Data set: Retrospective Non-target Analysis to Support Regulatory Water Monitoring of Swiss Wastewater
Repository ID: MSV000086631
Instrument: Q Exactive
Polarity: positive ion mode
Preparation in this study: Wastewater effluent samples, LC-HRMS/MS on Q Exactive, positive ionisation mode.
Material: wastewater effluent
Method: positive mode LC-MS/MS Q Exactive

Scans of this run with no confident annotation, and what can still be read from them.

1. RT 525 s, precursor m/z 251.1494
(59.0495,90) = C3H7O+ / (98.9844,100) / (117.0547,31) = C5H9O3+
Ion C11H23O6+, likely [M+H]+ of C11H22O6; structure open. (p = 0.84)

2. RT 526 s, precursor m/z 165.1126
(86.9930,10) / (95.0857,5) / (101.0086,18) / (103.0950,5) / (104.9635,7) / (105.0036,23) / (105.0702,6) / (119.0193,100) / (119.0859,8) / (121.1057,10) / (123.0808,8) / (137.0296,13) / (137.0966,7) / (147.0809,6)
Best ion formula, uncertain: C7H17O4+. This spectrum alone may not be enough to confirm it. Much of the strong signal is not assigned to this ion.

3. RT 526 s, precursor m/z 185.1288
(102.0918,33) = C5H12NO+ (C4H5NO lost) / (103.0946,25) / (107.0857,18) = C8H11+ (CH6N2O2 lost) / (108.9614,19) / (111.0443,100) = C6H7O2+ (C3H10N2 lost) / (112.0758,17) = C6H10NO+ (C3H7NO lost) / (121.0649,14) = C8H9O+ (CH8N2O lost) / (121.1015,14) / (123.0443,43) / (137.0603,36) / (139.1121,13) / (149.0602,40) / (167.0535,13) / (185.1294,16) = precursor
Best ion formula, uncertain: C9H17N2O2+. (p = 0.89)

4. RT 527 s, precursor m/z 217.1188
(55.0545,6) = C4H7+ / (83.0493,14) = C5H7O+ / (89.0598,11) = C4H9O2+ / (90.9766,5) / (97.1014,7) = C7H13+ / (101.0600,15) = C5H9O2+ / (111.0443,64) = C6H7O2+ / (127.0757,5) = C7H11O2+ (C2H6N2O2 lost) / (129.0549,18) = C6H9O3+ (C3H8N2O lost) / (155.0706,100) = C8H11O3+ (CH6N2O lost) / (158.0816,5) = C7H12NO3+ (C2H5NO lost) / (173.0813,76) = C8H13O4+ (CH4N2 lost) / (188.9913,5) / (217.1217,8)
Best ion formula, uncertain: C9H17N2O4+. This spectrum alone may not be enough to confirm it. (p = 0.81).
Ranked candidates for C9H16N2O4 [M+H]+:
- 0.45 prolylthreonine, CC(O)C(NC(=O)C1CCCN1)C(=O)O
- 0.55 not listed

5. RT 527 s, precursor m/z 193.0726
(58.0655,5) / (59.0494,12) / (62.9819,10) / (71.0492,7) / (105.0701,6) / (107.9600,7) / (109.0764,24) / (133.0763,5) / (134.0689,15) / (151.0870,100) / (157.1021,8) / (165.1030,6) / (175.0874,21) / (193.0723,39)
Best ion formula, uncertain: C8H9N4O2+. A better scan would help confirm this.

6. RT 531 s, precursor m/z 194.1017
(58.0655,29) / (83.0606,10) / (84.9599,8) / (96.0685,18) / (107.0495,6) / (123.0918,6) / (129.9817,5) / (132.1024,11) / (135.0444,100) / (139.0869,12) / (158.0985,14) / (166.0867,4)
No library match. No confident formula. Small ions: 132.1024 C6H14NO2+, 123.0918 C7H11N2+, 83.0606 C4H7N2+, 58.0655 C3H8N+.

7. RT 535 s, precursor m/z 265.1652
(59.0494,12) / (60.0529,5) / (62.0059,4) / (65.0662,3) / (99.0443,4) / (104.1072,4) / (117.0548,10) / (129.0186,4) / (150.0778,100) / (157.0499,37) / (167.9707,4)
Ion formula C12H25O6+; adduct and structure open. A better scan would help confirm this. Much of the strong signal is not assigned to this ion.

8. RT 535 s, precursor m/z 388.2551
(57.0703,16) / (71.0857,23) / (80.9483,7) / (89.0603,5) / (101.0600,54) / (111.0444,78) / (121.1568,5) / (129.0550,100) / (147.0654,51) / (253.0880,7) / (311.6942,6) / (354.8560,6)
Likely magnesium adduct ion: MgC18H38NO6+. (p = 0.58)

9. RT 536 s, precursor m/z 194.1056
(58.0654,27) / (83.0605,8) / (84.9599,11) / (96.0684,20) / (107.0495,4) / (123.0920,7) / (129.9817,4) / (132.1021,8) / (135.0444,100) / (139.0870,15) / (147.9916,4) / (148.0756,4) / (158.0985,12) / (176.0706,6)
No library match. No confident formula. Small ions: 139.0870 C7H11N2O+, 123.0920 C7H11N2+, 83.0605 C4H7N2+, 58.0654 C3H8N+.

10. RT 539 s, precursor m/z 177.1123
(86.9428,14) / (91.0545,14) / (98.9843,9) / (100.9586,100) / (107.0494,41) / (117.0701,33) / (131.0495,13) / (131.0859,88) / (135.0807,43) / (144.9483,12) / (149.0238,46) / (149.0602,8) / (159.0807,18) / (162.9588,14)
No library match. No confident formula.

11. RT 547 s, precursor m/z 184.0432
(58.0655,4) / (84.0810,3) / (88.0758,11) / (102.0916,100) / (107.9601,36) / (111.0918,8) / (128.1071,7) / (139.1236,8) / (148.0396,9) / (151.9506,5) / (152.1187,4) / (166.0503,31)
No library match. No confident formula.

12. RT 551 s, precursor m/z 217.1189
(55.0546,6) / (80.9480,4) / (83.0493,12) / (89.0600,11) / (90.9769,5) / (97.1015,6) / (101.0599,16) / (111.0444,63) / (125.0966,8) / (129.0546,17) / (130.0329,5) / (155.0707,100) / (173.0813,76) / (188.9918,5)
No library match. No confident formula. Small ions: 173.0813 C8H13O4+, 155.0707 C8H11O3+, 129.0546 C6H9O3+, 125.0966 C8H13O+, 111.0444 C6H7O2+, 101.0599 C5H9O2+, 97.1015 C7H13+, 89.0600 C4H9O2+, 83.0493 C5H7O+, 55.0546 C4H7+.

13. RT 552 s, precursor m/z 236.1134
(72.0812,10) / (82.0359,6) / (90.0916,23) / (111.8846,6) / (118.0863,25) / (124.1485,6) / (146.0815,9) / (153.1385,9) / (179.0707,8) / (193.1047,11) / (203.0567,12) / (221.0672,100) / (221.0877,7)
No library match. No confident formula. Small ions: 146.0815 C6H12NO3+, 118.0863 C5H12NO2+, 90.0916 C4H12NO+, 72.0812 C4H10N+.

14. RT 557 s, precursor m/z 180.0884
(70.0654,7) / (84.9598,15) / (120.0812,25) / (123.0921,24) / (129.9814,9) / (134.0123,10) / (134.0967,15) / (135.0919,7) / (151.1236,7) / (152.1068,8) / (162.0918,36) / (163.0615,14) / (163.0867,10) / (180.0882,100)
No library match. No confident formula. Mass differences fit NH3 to 163.0615. Small ions: 163.0867 C9H11N2O+, 163.0615 C7H7N4O+, 135.0919 C8H11N2+, 134.0967 C9H12N+, 123.0921 C7H11N2+, 120.0812 C8H10N+, 70.0654 C4H8N+.

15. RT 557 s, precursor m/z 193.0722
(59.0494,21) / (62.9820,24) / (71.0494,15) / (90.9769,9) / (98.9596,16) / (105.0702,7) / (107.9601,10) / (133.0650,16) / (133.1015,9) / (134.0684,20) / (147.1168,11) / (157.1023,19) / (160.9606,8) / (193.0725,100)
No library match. No confident formula. Small ions: 71.0494 C4H7O+, 59.0494 C3H7O+.

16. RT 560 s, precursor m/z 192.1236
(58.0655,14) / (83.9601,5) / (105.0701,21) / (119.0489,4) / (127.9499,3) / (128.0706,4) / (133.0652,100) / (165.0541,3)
Best ion formula, uncertain: C8H18NO4+. This spectrum alone may not be enough to confirm it.

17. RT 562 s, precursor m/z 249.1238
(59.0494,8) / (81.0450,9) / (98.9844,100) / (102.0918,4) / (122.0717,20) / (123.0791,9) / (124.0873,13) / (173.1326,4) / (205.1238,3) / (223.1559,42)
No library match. No confident formula. Small ions: 124.0873 C6H10N3+, 81.0450 C4H5N2+, 59.0494 C3H7O+.

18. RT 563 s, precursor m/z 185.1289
(93.0702,18) = C7H9+ (C2H8N2O2 lost) / (102.0918,22) = C5H12NO+ (C4H5NO lost) / (103.0948,28) / (107.0856,38) = C8H11+ (CH6N2O2 lost) / (108.9615,32) / (111.0443,100) = C6H7O2+ (C3H10N2 lost) / (121.1016,30) / (123.0443,27) / (125.0601,19) = C7H9O2+ (C2H8N2 lost) / (125.0965,20) = C8H13O+ (CH4N2O lost) / (137.0601,47) / (139.1126,17) / (149.0603,41) / (185.1291,31) = precursor
Best ion formula, uncertain: C9H17N2O2+. (p = 0.89)

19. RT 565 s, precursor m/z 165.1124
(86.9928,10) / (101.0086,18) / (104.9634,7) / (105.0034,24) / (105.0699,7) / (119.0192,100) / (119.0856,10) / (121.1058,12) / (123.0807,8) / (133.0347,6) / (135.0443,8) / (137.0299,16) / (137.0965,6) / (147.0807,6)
Best ion formula, uncertain: C7H17O4+. A better scan would help confirm this. Much of the strong signal is not assigned to this ion.

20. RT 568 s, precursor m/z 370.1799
(83.9219,3) / (94.9425,3) / (112.1124,26) = C7H14N+ / (190.1088,10) = C8H16NO4+ / (242.0486,100) = C10H12NO4S+ / (261.1919,3) / (273.0668,3) / (356.1069,3) / (370.1807,31) = precursor
Likely Amisulpride, CCN1CCCC1CNC(=O)c1cc(S(=O)(=O)CC)c(N)cc1OC (C17H27N3O4S, [M+H]+). Likely class: Benzene and substituted derivatives. (p = 0.89).
Ranked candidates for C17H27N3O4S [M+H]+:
- 0.89 Amisulpride, CCN1CCCC1CNC(=O)c1cc(S(=O)(=O)CC)c(N)cc1OC
- 0.11 not listed

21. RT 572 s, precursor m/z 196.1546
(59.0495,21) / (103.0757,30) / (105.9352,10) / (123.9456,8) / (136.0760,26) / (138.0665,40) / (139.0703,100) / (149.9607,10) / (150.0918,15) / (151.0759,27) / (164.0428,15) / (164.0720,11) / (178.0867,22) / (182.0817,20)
Ion formula C8H22NO4+; adduct and structure open.

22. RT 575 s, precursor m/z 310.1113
(56.0499,4) = C3H6N+ / (102.0552,51) = C4H8NO2+ / (135.0809,5) = C9H11O+ / (142.0864,8) = C7H12NO2+ / (146.0728,9) / (181.0685,47) = C10H13OS+ / (192.0602,8) / (194.0400,5) / (209.0635,78) = C11H13O2S+ / (267.0921,4) / (295.0877,100) = C14H17NO4S+• / (310.1111,67) = precursor
Ion C15H20NO4S+, likely [M+H]+ of C15H19NO4S; structure open. (p = 0.83)

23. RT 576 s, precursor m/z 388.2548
(57.0702,6) = C4H9+ / (71.0857,7) = C5H11+ / (87.0442,4) = C4H7O2+ / (89.0599,100) = C4H9O2+ / (101.0600,13) = C5H9O2+ / (111.0443,20) = C6H7O2+ / (129.0549,29) = C6H9O3+ / (133.0862,40) = C6H13O3+ / (147.0655,18) = C6H11O4+ / (177.1126,4) = C8H17O4+
Likely Octaethylene glycol, OCCOCCOCCOCCOCCOCCOCCOCCO or a close isomer (C16H34O9, [M+NH4]+). Likely class: Organooxygen compounds. (p = 0.81).
Ranked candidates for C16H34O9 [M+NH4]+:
- 0.44 Octaethylene glycol, OCCOCCOCCOCCOCCOCCOCCOCCO
- 0.56 not listed

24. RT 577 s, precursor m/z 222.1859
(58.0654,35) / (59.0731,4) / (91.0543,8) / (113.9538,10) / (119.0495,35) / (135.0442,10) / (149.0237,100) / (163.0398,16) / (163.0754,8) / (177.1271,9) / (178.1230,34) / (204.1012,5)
Ion C14H24NO+, likely [M+H]+ of C14H23NO; structure open.

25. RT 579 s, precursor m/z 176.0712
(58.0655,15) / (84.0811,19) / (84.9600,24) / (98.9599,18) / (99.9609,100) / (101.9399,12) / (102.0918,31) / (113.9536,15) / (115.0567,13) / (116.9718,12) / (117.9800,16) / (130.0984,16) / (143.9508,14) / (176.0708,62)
Best ion formula, uncertain: C10H10NO2+. This spectrum alone may not be enough to confirm it. Much of the strong signal is not assigned to this ion.

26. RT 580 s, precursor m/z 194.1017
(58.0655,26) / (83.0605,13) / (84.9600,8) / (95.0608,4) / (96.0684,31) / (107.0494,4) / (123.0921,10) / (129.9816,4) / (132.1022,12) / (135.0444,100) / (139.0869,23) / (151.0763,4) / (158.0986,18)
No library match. No confident formula. Small ions: 132.1022 C6H14NO2+, 83.0605 C4H7N2+, 58.0655 C3H8N+.

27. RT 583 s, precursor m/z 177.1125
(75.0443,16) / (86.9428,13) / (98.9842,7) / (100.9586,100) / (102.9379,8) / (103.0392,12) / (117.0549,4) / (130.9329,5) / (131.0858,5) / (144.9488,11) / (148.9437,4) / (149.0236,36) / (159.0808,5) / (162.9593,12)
Best ion formula, uncertain: C8H17O4+. This spectrum alone may not be enough to confirm it. Much of the strong signal is not assigned to this ion.

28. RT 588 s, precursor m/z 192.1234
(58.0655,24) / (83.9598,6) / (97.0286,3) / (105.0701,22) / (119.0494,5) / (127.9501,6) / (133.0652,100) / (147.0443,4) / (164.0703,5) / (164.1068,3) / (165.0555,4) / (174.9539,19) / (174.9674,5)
Best ion formula, uncertain: C8H18NO4+. This spectrum alone may not be enough to confirm it.

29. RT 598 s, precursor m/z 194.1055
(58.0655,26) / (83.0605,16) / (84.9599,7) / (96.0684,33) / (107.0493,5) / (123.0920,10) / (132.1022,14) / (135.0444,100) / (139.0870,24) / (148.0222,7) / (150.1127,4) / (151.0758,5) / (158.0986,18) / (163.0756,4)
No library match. No confident formula. Small ions: 151.0758 C9H11O2+, 139.0870 C7H11N2O+, 123.0920 C7H11N2+, 83.0605 C4H7N2+, 58.0655 C3H8N+.
